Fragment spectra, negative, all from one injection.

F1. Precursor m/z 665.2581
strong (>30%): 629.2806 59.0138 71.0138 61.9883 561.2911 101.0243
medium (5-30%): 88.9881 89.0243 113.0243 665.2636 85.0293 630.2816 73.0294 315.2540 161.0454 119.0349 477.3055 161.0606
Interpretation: Low-mass fragments fit 113.0243 C5H5O3-, 101.0243 C4H5O3-, 89.0243 C3H5O3-, 85.0293 C4H5O2-, 73.0294 C3H5O2-, 71.0138 C3H3O2-, 59.0138 C2H3O2-. Collision energy 27.5.

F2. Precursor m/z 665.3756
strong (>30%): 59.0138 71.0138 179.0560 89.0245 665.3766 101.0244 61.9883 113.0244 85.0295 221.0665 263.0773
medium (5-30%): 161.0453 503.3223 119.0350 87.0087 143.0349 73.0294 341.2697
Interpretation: Tentative composition C32H57O14-. Collision energy 27.5.
Fragment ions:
59.0138 = C2H3O2-
71.0138 = C3H3O2-
73.0294 = C3H5O2-
85.0295 = C4H5O2-
87.0087 = C3H3O3-
89.0245 = C3H5O3-
101.0244 = C4H5O3-
113.0244 = C5H5O3-
119.0350 = C4H7O4-
143.0349 = C6H7O4-
161.0453 = C6H9O5-
179.0560 = C6H11O6-
221.0665 = C8H13O7-
263.0773 = C10H15O8-
341.2697 = C20H37O4-
503.3223 = C26H47O9-
665.3766 = C32H57O14- precursor

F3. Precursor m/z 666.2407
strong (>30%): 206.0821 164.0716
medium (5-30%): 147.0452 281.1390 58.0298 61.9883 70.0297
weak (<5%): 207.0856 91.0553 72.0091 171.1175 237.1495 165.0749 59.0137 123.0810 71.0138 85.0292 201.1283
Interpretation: Low-mass fragments fit 70.0297 C3H4NO-, 58.0298 C2H4NO-. Collision energy 27.5.

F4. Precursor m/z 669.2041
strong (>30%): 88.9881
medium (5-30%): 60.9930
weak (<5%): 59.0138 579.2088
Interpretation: Ion C30H37O17-, likely [M-H]- of C30H38O17; structure open. Collision energy 27.5.
Fragment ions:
60.9930 = CHO3-
88.9881 = C2HO4-

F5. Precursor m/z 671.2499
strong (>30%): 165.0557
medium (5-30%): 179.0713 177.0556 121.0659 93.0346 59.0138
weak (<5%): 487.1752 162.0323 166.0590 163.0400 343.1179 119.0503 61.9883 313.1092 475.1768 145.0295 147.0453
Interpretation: Tentative composition C38H39O11-. Collision energy 27.5.
Fragment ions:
59.0138 = C2H3O2-
93.0346 = C6H5O-
121.0659 = C8H9O-
165.0557 = C9H9O3-
177.0556 = C10H9O3-
179.0713 = C10H11O3-

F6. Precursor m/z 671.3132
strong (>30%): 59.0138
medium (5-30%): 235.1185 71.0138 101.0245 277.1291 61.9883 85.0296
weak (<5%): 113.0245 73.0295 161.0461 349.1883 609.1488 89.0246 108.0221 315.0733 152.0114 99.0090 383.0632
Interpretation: Tentative composition C29H51O17-. Collision energy 27.5.
Fragment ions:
59.0138 = C2H3O2-
71.0138 = C3H3O2-
73.0295 = C3H5O2-
85.0296 = C4H5O2-
101.0245 = C4H5O3-
113.0245 = C5H5O3-
235.1185 = C10H19O6-
277.1291 = C12H21O7-

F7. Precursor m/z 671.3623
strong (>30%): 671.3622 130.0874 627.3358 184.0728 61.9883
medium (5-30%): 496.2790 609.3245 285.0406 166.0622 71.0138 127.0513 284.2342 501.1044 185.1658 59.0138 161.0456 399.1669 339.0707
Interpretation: Low-mass fragments fit 166.0622 C7H8N3O2-, 130.0874 C6H12NO2-, 127.0513 C5H7N2O2-, 71.0138 C3H3O2-, 59.0138 C2H3O2-. Collision energy 27.5.

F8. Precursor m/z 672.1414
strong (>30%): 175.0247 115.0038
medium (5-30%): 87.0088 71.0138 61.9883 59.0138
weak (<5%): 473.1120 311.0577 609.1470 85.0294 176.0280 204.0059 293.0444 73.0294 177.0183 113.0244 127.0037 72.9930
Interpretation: Low-mass fragments fit 115.0038 C4H3O4-, 87.0088 C3H3O3-, 71.0138 C3H3O2-, 59.0138 C2H3O2-. Collision energy 27.5.

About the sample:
Organism listed for the study: Arundina graminifolia
Acquired on: Q Exactive
Dataset: Reference metabolome of Arundina graminifolia, several tissues, redundant spectra removed
